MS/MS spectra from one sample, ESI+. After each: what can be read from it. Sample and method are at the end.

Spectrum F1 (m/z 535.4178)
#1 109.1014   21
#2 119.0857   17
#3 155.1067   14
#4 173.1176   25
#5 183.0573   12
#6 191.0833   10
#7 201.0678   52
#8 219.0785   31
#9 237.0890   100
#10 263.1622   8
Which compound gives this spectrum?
By mass alone: 173.1176 C9H17O3+, 155.1067 C9H15O2+, 119.0857 C9H11+, 109.1014 C8H13+. Formula: undetermined. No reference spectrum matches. Retention 7.7 min.

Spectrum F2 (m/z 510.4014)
#1 85.1014   33 "C6H13+"
#2 87.0442   66 "C4H7O2+"
#3 89.0598   71 "C4H9O2+"
#4 93.0700   17 "C7H9+"
#5 95.0855   19 "C7H11+"
#6 103.0391   100 "C4H7O3+"
#7 103.0754   26 "C5H11O2+"
#8 105.0339   37 "C7H5O+"
#9 133.0859   21 "C6H13O3+"
#10 149.0603   41 "C9H9O2+"
Identity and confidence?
C26H56NO8+; most likely C26H52O8 as [M+NH4]+. No structure assigned. A better scan would help confirm this. Retention 7.3 min.
Structure candidates for C26H52O8 [M+NH4]+, most likely first: CCCCCCCCCCCCCCOCCOCCOCCOCCOCCOCC(=O)O, p=0.10; something else, p=0.90

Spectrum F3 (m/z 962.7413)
#1 85.1013   6 "C6H13+"
#2 87.0443   7 "C4H7O2+"
#3 89.0598   12 "C4H9O2+"
#4 101.0963   15 "C6H13O+"
#5 115.0753   10 "C6H11O2+"
#6 115.1119   63 "C7H15O+"
#7 117.0912   57 "C6H13O2+"
#8 173.1539   100 "C10H21O2+"
#9 175.1327   6 "C9H19O3+"
#10 231.1959   10 "C13H27O3+"
Annotation?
Best ion formula, uncertain: C49H104NO16+. Retention 7.9 min.
Structure candidates for C49H100O16 [M+NH4]+, most likely first: CCCCOCC(C)OCC(C)OCC(C)OCC(C)OCC(C)OCC(C)OCC(C)OCC(C)OCC(C)OCC(C)OCC(C)OCC(C)OCC(C)OCC(C)OCC(C)O (in silico), p=0.13; something else, p=0.87

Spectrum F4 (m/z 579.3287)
#1 145.0052   12 "C5H6O3P+"
#2 152.9950   25 "C3H6O5P+"
#3 162.9794   23 "C4H4O5P+"
#4 180.9899   86 "C4H6O6P+"
#5 216.9899   15 "C7H6O6P+"
#6 219.0057   20 "C7H8O6P+"
#7 235.0006   82 "C7H8O7P+"
#8 244.9849   30 "C8H6O7P+"
#9 262.9956   100 "C8H8O8P+"
#10 319.0583   16
What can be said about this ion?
C28H52O10P+; most likely C28H51O10P as [M+H]+. No structure assigned. Retention 7.4 min.
Structure candidates for C28H51O10P [M+H]+, most likely first: CCCCOC(=O)CC(C(=O)OCCCC)P(=O)(OCCCC)C(CC(=O)OCCCC)C(=O)OCCCC (in silico), p=0.18; something else, p=0.82

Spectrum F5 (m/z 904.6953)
#1 87.0443   5 "C4H7O2+"
#2 89.0599   11 "C4H9O2+"
#3 97.1013   6 "C7H13+"
#4 101.0963   12 "C6H13O+"
#5 115.0757   7 "C6H11O2+"
#6 115.1119   70 "C7H15O+"
#7 117.0912   53 "C6H13O2+"
#8 173.1539   100 "C10H21O2+"
#9 175.1330   8 "C9H19O3+"
#10 231.1960   10 "C13H27O3+"
Annotation?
Best ion formula, uncertain: C46H98NO15+. Class: Organooxygen compounds. Retention 7.8 min.
Structure candidates for C46H94O15 [M+NH4]+, most likely first: CCCCOCC(C)OCC(C)OCC(C)OCC(C)OCC(C)OCC(C)OCC(C)OCC(C)OCC(C)OCC(C)OCC(C)OCC(C)OCC(C)OCC(C)O, p=0.43; CCCCOC(C)COC(C)COC(C)COC(C)COC(C)COC(C)COC(C)COC(C)COC(C)COC(C)COC(C)COC(C)COC(C)COC(C)CO, p=0.09; something else, p=0.48

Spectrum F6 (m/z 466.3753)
#1 85.1015   7 "C6H13+"
#2 87.0443   100 "C4H7O2+"
#3 89.0599   17
#4 103.0391   19 "C4H7O3+"
#5 103.0756   10 "C5H11O2+"
#6 133.0862   6
#7 171.1384   7 "C10H19O2+"
Identity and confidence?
C24H52NO7+; most likely C24H48O7 as [M+NH4]+. No structure assigned. Class: Carboxylic acids and derivatives. Retention 7.3 min.
Structure candidates for C24H48O7 [M+NH4]+, most likely first: CCCCCCCCCCCCOCCOCCOCCOCCOCCOC(C)=O, p=0.30; CCCCCCCCCCCCCCOCCOCCOCCOCCOCC(=O)O, p=0.13; CCCCCCCCCCCCCCOC(=O)COCCOCCOCCOCCO (in silico), p=0.03; something else, p=0.54

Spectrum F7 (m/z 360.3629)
#1 91.0544   53 "C7H7+"
#2 119.0858   46 "C9H11+"
#3 240.2694   7 "C16H34N+"
#4 268.3004   33 "C18H38N+ (C7H8 lost)"
#5 360.3630   100 "precursor"
What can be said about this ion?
Tentatively (4-ethylphenyl)methyl-dimethyl-tetradecylazanium, CCCCCCCCCCCCCC[N+](C)(C)Cc1ccc(CC)cc1 or a related isomer (C25H46N, [M]+). Class: Benzene and substituted derivatives. Retention 8.0 min.
Structure candidates for C25H46N [M]+, most likely first: (4-ethylphenyl)methyl-dimethyl-tetradecylazanium, CCCCCCCCCCCCCC[N+](C)(C)Cc1ccc(CC)cc1, p=0.49; Cetalkonium, CCCCCCCCCCCCCCCC[N+](C)(C)Cc1ccccc1, p=0.13; something else, p=0.38

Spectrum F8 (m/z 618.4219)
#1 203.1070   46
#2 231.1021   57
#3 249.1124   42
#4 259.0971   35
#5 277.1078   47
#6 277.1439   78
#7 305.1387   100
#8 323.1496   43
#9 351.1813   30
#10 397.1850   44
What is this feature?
Candidate ion formulas, none certain: C32H60NO10+ 0.50. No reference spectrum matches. Retention 7.8 min.

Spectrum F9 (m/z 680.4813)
#1 327.0787   10 "C18H16O4P+"
#2 383.1411   33 "C22H24O4P+"
#3 439.2041   52 "C26H32O4P+"
#4 495.2668   100 "C30H40O4P+"
#5 551.3292   35 "C34H48O4P+"
#6 607.3929   31 "C38H56O4P+ (C4H11N lost)"
#7 663.4536   21 "C42H64O4P+ (NH3 lost)"
What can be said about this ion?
Likely Tris(2,4-di-tert-butylphenyl)phosphate, CC(C)(C)c1ccc(OP(=O)(Oc2ccc(C(C)(C)C)cc2C(C)(C)C)Oc2ccc(C(C)(C)C)cc2C(C)(C)C)c(C(C)(C)C)c1 (C42H63O4P, [M+NH4]+). Class: Organic phosphoric acids and derivatives. Retention 8.6 min.
Structure candidates for C42H63O4P [M+NH4]+, most likely first: Tris(2,4-di-tert-butylphenyl)phosphate, CC(C)(C)c1ccc(OP(=O)(Oc2ccc(C(C)(C)C)cc2C(C)(C)C)Oc2ccc(C(C)(C)C)cc2C(C)(C)C)c(C(C)(C)C)c1, p=0.84; something else, p=0.16

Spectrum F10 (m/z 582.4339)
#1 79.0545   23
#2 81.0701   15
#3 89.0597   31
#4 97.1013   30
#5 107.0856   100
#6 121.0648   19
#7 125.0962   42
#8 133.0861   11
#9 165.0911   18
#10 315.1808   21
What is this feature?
By mass alone: 133.0861 C6H13O3+, 125.0962 C8H13O+, 121.0648 C8H9O+, 107.0856 C8H11+, 97.1013 C7H13+, 89.0597 C4H9O2+, 81.0701 C6H9+, 79.0545 C6H7+. Often a marker: 89.0597 (polyethylene glycol unit); isomers are possible. Formula: undetermined. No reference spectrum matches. Retention 8.0 min.

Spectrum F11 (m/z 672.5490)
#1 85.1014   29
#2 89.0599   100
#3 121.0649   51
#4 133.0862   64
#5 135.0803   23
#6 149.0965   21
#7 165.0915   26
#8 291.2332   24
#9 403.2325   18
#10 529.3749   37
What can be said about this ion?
By mass alone: 149.0965 C10H13O+, 133.0862 C6H13O3+, 121.0649 C8H9O+, 89.0599 C4H9O2+, 85.1014 C6H13+. Often a marker: 133.0862 (polyethylene glycol unit), 89.0599 (polyethylene glycol unit); isomers are possible. Formula: undetermined. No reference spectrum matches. Retention 8.5 min.

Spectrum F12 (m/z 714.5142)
#1 79.0546   21 "C6H7+"
#2 85.1014   19 "C6H13+"
#3 89.0599   62
#4 97.1013   29 "C7H13+"
#5 107.0857   100 "C8H11+"
#6 125.0963   41 "C8H13O+"
#7 133.0862   26
#8 247.2065   17 "C17H27O+"
#9 291.2325   21 "C19H31O2+"
#10 573.4003   27 "C31H57O9+"
Best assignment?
Best ion formula, uncertain: C39H72NO10+. A better scan would help confirm this. Retention 7.8 min.

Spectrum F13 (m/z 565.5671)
#1 281.2956   23 "C18H37N2+"
#2 282.2796   96 "C18H36NO+"
#3 299.3059   14 "C18H39N2O+"
#4 309.3269   23 "C20H41N2+"
#5 310.3109   100 "C20H40NO+"
#6 327.3375   12 "C20H43N2O+"
#7 565.5665   11 "precursor"
Which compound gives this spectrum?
[M+H]+ of C36H72N2O2; probably N-[2-(hexadecanoylamino)ethyl]octadecanamide, CCCCCCCCCCCCCCCCCC(=O)NCCNC(=O)CCCCCCCCCCCCCCC or a near isomer. Class: Fatty Acyls. Retention 8.7 min.
Structure candidates for C36H72N2O2 [M+H]+, most likely first: N-[2-(hexadecanoylamino)ethyl]octadecanamide, CCCCCCCCCCCCCCCCCC(=O)NCCNC(=O)CCCCCCCCCCCCCCC, p=0.73; something else, p=0.27

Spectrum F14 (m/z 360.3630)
#1 91.0544   57 "C7H7+"
#2 119.0858   47 "C9H11+"
#3 240.2692   6 "C16H34N+"
#4 268.3004   33 "C18H38N+ (C7H8 lost)"
#5 360.3631   100 "precursor"
Best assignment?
Tentatively (4-ethylphenyl)methyl-dimethyl-tetradecylazanium, CCCCCCCCCCCCCC[N+](C)(C)Cc1ccc(CC)cc1 or a related isomer (C25H46N, [M]+). Class: Benzene and substituted derivatives. Retention 7.8 min.
Structure candidates for C25H46N [M]+, most likely first: (4-ethylphenyl)methyl-dimethyl-tetradecylazanium, CCCCCCCCCCCCCC[N+](C)(C)Cc1ccc(CC)cc1, p=0.49; Cetalkonium, CCCCCCCCCCCCCCCC[N+](C)(C)Cc1ccccc1, p=0.13; something else, p=0.38

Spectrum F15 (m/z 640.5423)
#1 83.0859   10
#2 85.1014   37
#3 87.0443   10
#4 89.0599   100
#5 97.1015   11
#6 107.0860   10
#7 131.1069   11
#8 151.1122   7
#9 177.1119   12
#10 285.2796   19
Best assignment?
By mass alone: 151.1122 C10H15O+, 131.1069 C7H15O2+, 107.0860 C8H11+, 97.1015 C7H13+, 89.0599 C4H9O2+, 87.0443 C4H7O2+, 85.1014 C6H13+, 83.0859 C6H11+. Often a marker: 89.0599 (polyethylene glycol unit); isomers are possible. Candidate ion formulas, none certain: C38H75NO4P+ 0.09. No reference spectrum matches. Retention 8.2 min.

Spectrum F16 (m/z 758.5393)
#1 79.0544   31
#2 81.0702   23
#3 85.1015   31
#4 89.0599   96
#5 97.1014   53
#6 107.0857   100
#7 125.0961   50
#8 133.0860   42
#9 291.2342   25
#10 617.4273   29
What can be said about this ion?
By mass alone: 133.0860 C6H13O3+, 125.0961 C8H13O+, 107.0857 C8H11+, 97.1014 C7H13+, 89.0599 C4H9O2+, 85.1015 C6H13+, 81.0702 C6H9+, 79.0544 C6H7+. Often a marker: 133.0860 (polyethylene glycol unit), 89.0599 (polyethylene glycol unit); isomers are possible. Candidate ion formulas, none certain: C41H76NO11+ 0.15. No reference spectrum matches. Retention 7.7 min.

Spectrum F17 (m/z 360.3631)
#1 91.0544   45 "C7H7+"
#2 119.0857   40 "C9H11+"
#3 240.2694   6 "C16H34N+"
#4 268.3001   24 "C18H38N+ (C7H8 lost)"
#5 360.3630   100 "precursor"
What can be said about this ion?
Tentatively (4-ethylphenyl)methyl-dimethyl-tetradecylazanium, CCCCCCCCCCCCCC[N+](C)(C)Cc1ccc(CC)cc1 or a related isomer (C25H46N, [M]+). Class: Benzene and substituted derivatives. Retention 7.9 min.
Structure candidates for C25H46N [M]+, most likely first: (4-ethylphenyl)methyl-dimethyl-tetradecylazanium, CCCCCCCCCCCCCC[N+](C)(C)Cc1ccc(CC)cc1, p=0.49; Cetalkonium, CCCCCCCCCCCCCCCC[N+](C)(C)Cc1ccccc1, p=0.13; something else, p=0.38

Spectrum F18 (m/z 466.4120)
#1 83.0857   7 "C6H11+"
#2 85.1013   13 "C6H13+"
#3 89.0599   100
#4 95.0856   8 "C7H11+"
#5 97.1015   6 "C7H13+"
#6 133.0862   41
#7 149.0237   8
#8 177.1116   6
#9 239.1495   18 "C10H23O6+"
#10 449.3814   20
Which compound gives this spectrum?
Tentatively CCCCCCCCCCCCCCCOCCOCCOCCOCCOCCO or a related isomer (C25H52O6, [M+NH4]+). Class: Organooxygen compounds. Retention 7.6 min.
Structure candidates for C25H52O6 [M+NH4]+, most likely first: CCCCCCCCCCCCCCCOCCOCCOCCOCCOCCO, p=0.50; something else, p=0.50

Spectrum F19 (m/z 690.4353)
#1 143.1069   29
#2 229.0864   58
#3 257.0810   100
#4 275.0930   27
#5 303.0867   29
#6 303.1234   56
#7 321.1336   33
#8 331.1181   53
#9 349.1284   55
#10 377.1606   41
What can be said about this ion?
Candidate ion formulas, none certain: C35H65NO10P+ 0.62. If C35H65NO10P+: fragments: 377.1606 C20H25O7+, 349.1284 C18H21O7+, 331.1181 C18H19O6+, 321.1336 C17H21O6+, 303.1234 C17H19O5+, 303.0867 C16H15O6+, 275.0930 C15H15O5+, 257.0810 C15H13O4+, 229.0864 C14H13O3+, 143.1069 C8H15O2+. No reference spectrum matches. Retention 7.7 min.

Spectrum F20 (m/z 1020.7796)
#1 87.0444   5 "C4H7O2+"
#2 89.0600   6 "C4H9O2+"
#3 99.0807   7 "C6H11O+"
#4 101.0963   13 "C6H13O+"
#5 115.0755   7 "C6H11O2+"
#6 115.1120   48 "C7H15O+"
#7 117.0912   49 "C6H13O2+"
#8 173.1540   100 "C10H21O2+"
#9 175.1329   11 "C9H19O3+"
#10 231.1955   13 "C13H27O3+"
Annotation?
Best ion formula, uncertain: C52H110NO17+. Retention 8.1 min.
Structure candidates for C52H106O17 [M+NH4]+, most likely first: CCCCOCC(C)OCC(C)OCC(C)OCC(C)OCC(C)OCC(C)OCC(C)OCC(C)OCC(C)OCC(C)OCC(C)OCC(C)OCC(C)OCC(C)OCC(C)OCC(C)O, p=0.48; something else, p=0.52

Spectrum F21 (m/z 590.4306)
#1 81.0337   17 "C5H5O+"
#2 83.0494   22 "C5H7O+"
#3 97.1014   30 "C7H13+"
#4 111.0442   100 "C6H7O2+"
#5 125.0962   40 "C8H13O+"
#6 129.0547   25 "C6H9O3+"
#7 189.1125   39 "C9H17O4+"
#8 277.1075   15 "C15H17O5+"
#9 299.1494   47 "C15H23O6+"
#10 555.3888   27 "C31H55O8+ (H2O + NH3 lost)"
Best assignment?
C31H60NO9+; most likely C31H56O9 as [M+NH4]+. No structure assigned. Retention 7.4 min.

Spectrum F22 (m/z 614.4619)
#1 89.0598   5
#2 95.0855   7 "C7H11+"
#3 121.0649   6 "C8H9O+"
#4 143.1069   100 "C8H15O2+"
#5 157.1225   96 "C9H17O2+"
#6 171.1382   81 "C10H19O2+"
#7 614.4681   16 "precursor"
Identity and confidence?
Tentatively CCCCCCCCCc1ccc(OCCOCCOCCOCCOCCOCCOC(=O)CCCCCC)cc1 or a related isomer (C34H60O8, [M+NH4]+). Retention 8.0 min.
Structure candidates for C34H60O8 [M+NH4]+, most likely first: CCCCCCCCCc1ccc(OCCOCCOCCOCCOCCOCCOC(=O)CCCCCC)cc1, p=0.35; CCCCCCCCc1ccc(OCCOCCOCCOCCOCCOCCOC(=O)CCCCCCC)cc1, p=0.10; something else, p=0.55

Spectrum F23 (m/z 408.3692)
#1 85.1014   21 "C6H13+"
#2 89.0599   100
#3 107.0703   6 "C4H11O3+"
#4 133.0861   38
#5 151.0967   6 "C6H15O4+"
#6 177.1123   9
#7 195.1228   30 "C8H19O5+"
#8 391.3426   40 "C22H47O5+ (NH3 lost)"
What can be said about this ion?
Tentatively 2-[2-[2-(2-tetradecoxyethoxy)ethoxy]ethoxy]ethanol, CCCCCCCCCCCCCCOCCOCCOCCOCCO or a related isomer (C22H46O5, [M+NH4]+). Class: Organooxygen compounds. Retention 7.3 min.
Structure candidates for C22H46O5 [M+NH4]+, most likely first: 2-[2-[2-(2-tetradecoxyethoxy)ethoxy]ethoxy]ethanol, CCCCCCCCCCCCCCOCCOCCOCCOCCO, p=0.69; something else, p=0.31

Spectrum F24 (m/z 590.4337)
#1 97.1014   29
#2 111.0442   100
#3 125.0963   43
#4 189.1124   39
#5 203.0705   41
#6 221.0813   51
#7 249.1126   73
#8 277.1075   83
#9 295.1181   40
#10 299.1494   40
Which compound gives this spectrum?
By mass alone: 125.0963 C8H13O+, 111.0442 C6H7O2+, 97.1014 C7H13+. Formula: undetermined. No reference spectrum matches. Retention 7.4 min.

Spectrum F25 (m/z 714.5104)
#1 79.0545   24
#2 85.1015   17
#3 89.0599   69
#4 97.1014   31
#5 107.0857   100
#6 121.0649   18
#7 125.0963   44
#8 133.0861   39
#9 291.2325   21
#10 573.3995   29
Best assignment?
By mass alone: 133.0861 C6H13O3+, 125.0963 C8H13O+, 121.0649 C8H9O+, 107.0857 C8H11+, 97.1014 C7H13+, 89.0599 C4H9O2+, 85.1015 C6H13+, 79.0545 C6H7+. Often a marker: 133.0861 (polyethylene glycol unit), 89.0599 (polyethylene glycol unit); isomers are possible. Formula: undetermined. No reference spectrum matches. Retention 7.9 min.

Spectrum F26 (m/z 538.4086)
#1 79.0545   16 "C6H7+"
#2 85.1014   30 "C6H13+"
#3 89.0600   24
#4 97.1013   34 "C7H13+"
#5 107.0857   100 "C8H11+"
#6 121.0653   15 "C8H9O+"
#7 125.0963   59 "C8H13O+"
#8 165.0915   14 "C10H13O2+"
#9 271.1545   34 "C14H23O5+"
#10 397.2959   16 "C23H41O5+"
What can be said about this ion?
Best ion formula, uncertain: C31H56NO6+. Retention 8.0 min.

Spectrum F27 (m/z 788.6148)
#1 85.1014   48 "C6H13+"
#2 87.0443   23 "C4H7O2+"
#3 89.0599   100 "C4H9O2+"
#4 97.1016   17 "C7H13+"
#5 115.1119   37 "C7H15O+"
#6 117.0911   62 "C6H13O2+"
#7 133.0863   24 "C6H13O3+"
#8 135.1170   11 "C10H15+"
#9 173.1540   56 "C10H21O2+"
#10 243.1595   73 "C13H23O4+"
What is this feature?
C40H86NO13+; most likely C40H82O13 as [M+NH4]+. No structure assigned. A better scan would help confirm this. Retention 7.4 min.
Structure candidates for C40H82O13 [M+NH4]+, most likely first: CCCCCCCCCCCCCCCCOCCOCCOCCOCCOCCOCCOCCOCCOCCOCCOCCOCCO, p=0.31; CCCCCCCCC(CCCCCC)COCCOCCOCCOCCOCCOCCOCCOCCOCCOCCOCCOCCO, p=0.04; CCCCCCCCCCCCC(CC)COCCOCCOCCOCCOCCOCCOCCOCCOCCOCCOCCOCCO, p=0.03; something else, p=0.62

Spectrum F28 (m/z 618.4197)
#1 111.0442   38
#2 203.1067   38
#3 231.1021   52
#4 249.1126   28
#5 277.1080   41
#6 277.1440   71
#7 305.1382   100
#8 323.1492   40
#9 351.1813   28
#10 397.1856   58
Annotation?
By mass alone: 111.0442 C6H7O2+. Formula: undetermined. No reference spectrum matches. Retention 7.9 min.

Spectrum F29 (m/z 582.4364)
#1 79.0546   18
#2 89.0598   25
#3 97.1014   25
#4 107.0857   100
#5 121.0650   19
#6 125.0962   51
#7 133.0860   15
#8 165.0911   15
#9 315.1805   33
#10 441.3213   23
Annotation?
Candidate ion formulas, none certain: C33H60NO7+ 0.77. If C33H60NO7+: peaks explained: 441.3213 C25H45O6+, 315.1805 C16H27O6+, 165.0911 C10H13O2+, 125.0962 C8H13O+, 121.0650 C8H9O+, 107.0857 C8H11+, 97.1014 C7H13+, 79.0546 C6H7+. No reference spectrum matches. Retention 8.0 min.

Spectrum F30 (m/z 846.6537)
#1 85.1014   8 "C6H13+"
#2 87.0443   7 "C4H7O2+"
#3 89.0599   20 "C4H9O2+"
#4 97.1013   7 "C7H13+"
#5 101.0962   11 "C6H13O+"
#6 115.1119   65 "C7H15O+"
#7 117.0911   57 "C6H13O2+"
#8 173.1538   100 "C10H21O2+"
#9 175.1333   7 "C9H19O3+"
#10 231.1959   10 "C13H27O3+"
Best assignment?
C43H92NO14+; most likely C43H88O14 as [M+NH4]+. No structure assigned. Class: Organooxygen compounds. Retention 7.6 min.
Structure candidates for C43H88O14 [M+NH4]+, most likely first: CCCCOCC(C)OCC(C)OCC(C)OCC(C)OCC(C)OCC(C)OCC(C)OCC(C)OCC(C)OCC(C)OCC(C)OCC(C)OCC(C)O (in silico), p=0.17; CCCCOC(C)COC(C)COC(C)COC(C)COC(C)COC(C)COC(C)COC(C)COC(C)COC(C)COC(C)COC(C)COC(C)CO, p=0.09; something else, p=0.74

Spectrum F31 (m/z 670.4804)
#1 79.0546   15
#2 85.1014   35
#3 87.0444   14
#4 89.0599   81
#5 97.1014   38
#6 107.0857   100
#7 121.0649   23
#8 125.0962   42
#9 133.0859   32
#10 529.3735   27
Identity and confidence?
By mass alone: 125.0962 C8H13O+, 121.0649 C8H9O+, 107.0857 C8H11+, 97.1014 C7H13+, 89.0599 C4H9O2+, 87.0444 C4H7O2+, 85.1014 C6H13+, 79.0546 C6H7+. Often a marker: 89.0599 (polyethylene glycol unit); isomers are possible. Formula: undetermined. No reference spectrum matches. Retention 7.9 min.

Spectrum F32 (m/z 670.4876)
#1 79.0547   23 "C6H7+"
#2 89.0599   38
#3 97.1014   36 "C7H13+"
#4 107.0857   100 "C8H11+"
#5 121.0648   19 "C8H9O+"
#6 125.0963   61 "C8H13O+"
#7 133.0862   27
#8 135.0807   19 "C9H11O+"
#9 170.1179   80 "C9H16NO2+"
#10 529.3722   30 "C29H53O8+"
What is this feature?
C37H68NO9+; most likely C37H67NO9 as [M+H]+. No structure assigned. A better scan would help confirm this. Retention 7.9 min.

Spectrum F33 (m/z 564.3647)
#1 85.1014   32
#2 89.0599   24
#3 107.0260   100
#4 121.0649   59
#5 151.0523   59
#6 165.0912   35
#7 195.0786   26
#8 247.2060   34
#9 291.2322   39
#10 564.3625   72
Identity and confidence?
By mass alone: 121.0649 C8H9O+, 89.0599 C4H9O2+, 85.1014 C6H13+. Often a marker: 89.0599 (polyethylene glycol unit); isomers are possible. Candidate ion formulas, none certain: C28H55NO8P+ 0.19. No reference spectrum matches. Retention 7.3 min.

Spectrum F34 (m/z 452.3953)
#1 85.1015   18 "C6H13+"
#2 89.0599   100
#3 133.0861   44
#4 177.1126   7
#5 239.1493   13 "C10H23O6+"
#6 435.3690   23 "C24H51O6+ (NH3 lost)"
What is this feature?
Tentatively CCCCCCCCCCCCCCOCCOCCOCCOCCOCCO or a related isomer (C24H50O6, [M+NH4]+). Class: Organooxygen compounds. Retention 7.3 min.
Structure candidates for C24H50O6 [M+NH4]+, most likely first: CCCCCCCCCCCCCCOCCOCCOCCOCCOCCO, p=0.54; something else, p=0.46

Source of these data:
Source given for the study: Homo sapiens
MS platform: Q Exactive
Preparation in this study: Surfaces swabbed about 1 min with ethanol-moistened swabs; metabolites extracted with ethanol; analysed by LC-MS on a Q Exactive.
Extract: ethanol
Material: surface swab
Setting: house
Dataset: Homechem LCMS data
